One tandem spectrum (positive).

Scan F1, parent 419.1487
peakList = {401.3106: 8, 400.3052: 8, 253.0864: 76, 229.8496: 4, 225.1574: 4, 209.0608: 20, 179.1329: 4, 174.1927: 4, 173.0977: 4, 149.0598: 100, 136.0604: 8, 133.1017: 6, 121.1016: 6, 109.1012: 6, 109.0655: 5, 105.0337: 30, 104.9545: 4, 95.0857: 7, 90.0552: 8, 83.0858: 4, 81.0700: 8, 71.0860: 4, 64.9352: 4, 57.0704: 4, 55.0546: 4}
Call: Ion C25H23O6+, likely [M+H]+ of C25H22O6; structure open. Confidence 0.80. Elutes at 322 s.
Assigned peaks: 253.0864 = C16H13O3+ (loss of C9H10O3); 149.0598 = C9H9O2+; 133.1017 = C10H13+; 121.1016 = C9H13+; 109.1012 = C8H13+; 109.0655 = C7H9O+; 105.0337 = C7H5O+; 95.0857 = C7H11+; 83.0858 = C6H11+; 81.0700 = C6H9+; 71.0860 = C5H11+
Chance of each structure for C25H22O6 [M+H]+: O=C(OCCOCCOC(=O)c1ccc(C(=O)c2ccccc2)cc1)c1ccccc1 (in silico) (23%); not listed (77%)

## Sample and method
Sample origin: Homo sapiens
Mass spectrometer: Q Exactive
Preparation in this study: Dry swabs extracted with ethanol-water or methanol-water, with sulfa drug internal standards; reverse-phase C18 LC-MS on Q Exactive, positive electrospray.
Extract: ethanol-water (1:1)
Method: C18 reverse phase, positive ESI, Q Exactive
Material: skin swab
Clinical group: Staphylococcus aureus device infection
Treatment: bacteriophage therapy with antibiotics
Time: day 11
Data set: Bacteriophage
